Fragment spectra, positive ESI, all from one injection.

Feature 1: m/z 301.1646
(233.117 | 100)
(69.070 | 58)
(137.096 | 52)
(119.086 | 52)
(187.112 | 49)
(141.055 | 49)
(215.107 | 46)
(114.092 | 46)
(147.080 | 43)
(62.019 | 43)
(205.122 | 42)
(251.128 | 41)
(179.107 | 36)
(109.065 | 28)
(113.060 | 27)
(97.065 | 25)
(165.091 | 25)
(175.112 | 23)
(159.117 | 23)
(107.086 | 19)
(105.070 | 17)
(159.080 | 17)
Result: By mass alone: 141.055 C7H9O3+, 137.096 C9H13O+, 119.086 C9H11+, 114.092 C6H12NO+, 113.060 C6H9O2+, 109.065 C7H9O+, 107.086 C8H11+, 105.070 C8H9+, 97.065 C6H9O+, 69.070 C5H9+. Formula: undetermined. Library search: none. Observed at 1.6 min.

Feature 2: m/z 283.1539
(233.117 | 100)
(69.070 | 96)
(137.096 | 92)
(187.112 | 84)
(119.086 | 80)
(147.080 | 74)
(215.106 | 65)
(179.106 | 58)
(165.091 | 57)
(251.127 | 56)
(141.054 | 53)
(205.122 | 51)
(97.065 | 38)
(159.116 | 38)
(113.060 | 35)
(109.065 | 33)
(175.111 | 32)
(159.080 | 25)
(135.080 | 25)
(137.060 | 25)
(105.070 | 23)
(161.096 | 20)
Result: By mass alone: 141.054 C7H9O3+, 137.096 C9H13O+, 135.080 C9H11O+, 119.086 C9H11+, 113.060 C6H9O2+, 109.065 C7H9O+, 105.070 C8H9+, 97.065 C6H9O+, 69.070 C5H9+. Formula: undetermined. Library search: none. Observed at 1.6 min.

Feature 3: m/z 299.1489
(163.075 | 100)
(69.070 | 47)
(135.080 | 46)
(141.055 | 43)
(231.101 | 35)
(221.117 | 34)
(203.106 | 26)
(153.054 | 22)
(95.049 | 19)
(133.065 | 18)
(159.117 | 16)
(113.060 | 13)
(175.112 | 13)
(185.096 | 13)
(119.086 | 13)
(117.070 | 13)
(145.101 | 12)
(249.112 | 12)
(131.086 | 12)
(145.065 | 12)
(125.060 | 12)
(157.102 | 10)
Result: By mass alone: 153.054 C8H9O3+, 141.055 C7H9O3+, 135.080 C9H11O+, 131.086 C10H11+, 125.060 C7H9O2+, 119.086 C9H11+, 117.070 C9H9+, 113.060 C6H9O2+, 95.049 C6H7O+, 69.070 C5H9+. Formula: undetermined. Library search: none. Observed at 1.6 min.

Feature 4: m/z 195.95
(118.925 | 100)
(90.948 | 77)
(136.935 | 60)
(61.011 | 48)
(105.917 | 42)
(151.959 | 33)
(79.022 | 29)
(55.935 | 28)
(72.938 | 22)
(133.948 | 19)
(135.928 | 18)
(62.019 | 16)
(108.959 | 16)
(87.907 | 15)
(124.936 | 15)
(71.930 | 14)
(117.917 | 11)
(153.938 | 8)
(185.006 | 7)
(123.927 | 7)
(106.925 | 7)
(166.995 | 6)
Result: Likely inorganic or metal-containing ion. Observed at 1.6 min.

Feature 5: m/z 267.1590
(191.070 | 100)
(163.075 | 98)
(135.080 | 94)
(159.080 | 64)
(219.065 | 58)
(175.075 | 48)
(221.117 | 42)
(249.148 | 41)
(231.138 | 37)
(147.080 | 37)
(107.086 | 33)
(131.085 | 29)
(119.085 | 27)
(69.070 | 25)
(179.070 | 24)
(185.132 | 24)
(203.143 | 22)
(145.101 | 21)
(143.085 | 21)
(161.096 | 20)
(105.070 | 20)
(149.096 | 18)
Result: By mass alone: 149.096 C10H13O+, 135.080 C9H11O+, 131.085 C10H11+, 119.085 C9H11+, 107.086 C8H11+, 105.070 C8H9+, 69.070 C5H9+. Formula: undetermined. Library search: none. Observed at 1.6 min.

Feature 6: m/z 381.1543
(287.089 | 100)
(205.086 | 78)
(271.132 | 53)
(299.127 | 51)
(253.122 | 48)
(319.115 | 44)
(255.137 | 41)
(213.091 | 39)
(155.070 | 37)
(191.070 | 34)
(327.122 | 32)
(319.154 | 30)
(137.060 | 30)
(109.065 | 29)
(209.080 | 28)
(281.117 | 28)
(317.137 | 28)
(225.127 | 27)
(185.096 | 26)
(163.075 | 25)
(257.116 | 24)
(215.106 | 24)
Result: By mass alone: 155.070 C8H11O3+, 109.065 C7H9O+. Formula: undetermined. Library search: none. Observed at 1.6 min.

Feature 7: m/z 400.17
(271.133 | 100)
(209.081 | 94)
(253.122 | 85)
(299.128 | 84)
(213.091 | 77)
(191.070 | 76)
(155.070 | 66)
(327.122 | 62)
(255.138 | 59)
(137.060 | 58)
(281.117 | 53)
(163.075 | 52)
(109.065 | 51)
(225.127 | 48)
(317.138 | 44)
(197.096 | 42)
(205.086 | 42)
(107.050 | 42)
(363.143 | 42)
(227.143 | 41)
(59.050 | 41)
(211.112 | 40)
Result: Ion formula probably C19H27O9+. What was isolated is the M+1 isotope of that ion. Observed at 1.6 min.

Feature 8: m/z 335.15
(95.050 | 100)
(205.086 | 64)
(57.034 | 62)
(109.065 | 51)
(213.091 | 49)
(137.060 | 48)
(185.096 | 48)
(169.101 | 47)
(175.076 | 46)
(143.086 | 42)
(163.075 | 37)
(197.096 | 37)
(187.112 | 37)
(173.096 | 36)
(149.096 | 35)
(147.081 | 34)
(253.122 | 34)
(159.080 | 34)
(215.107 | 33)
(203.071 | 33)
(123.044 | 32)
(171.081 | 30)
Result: Reads as calcium adduct ion (CaC15H28O4Na+). Observed at 1.6 min.

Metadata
Species: Euphorbiaceae
Instrument: Q-Exactive Plus
Study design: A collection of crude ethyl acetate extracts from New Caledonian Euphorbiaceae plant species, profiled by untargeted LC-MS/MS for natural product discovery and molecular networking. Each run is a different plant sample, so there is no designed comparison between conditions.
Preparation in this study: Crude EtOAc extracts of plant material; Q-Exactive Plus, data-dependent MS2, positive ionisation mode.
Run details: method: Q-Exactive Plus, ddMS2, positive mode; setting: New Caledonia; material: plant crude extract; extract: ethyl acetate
Study: New Caledonian Euphorbiaceae part1
Accession: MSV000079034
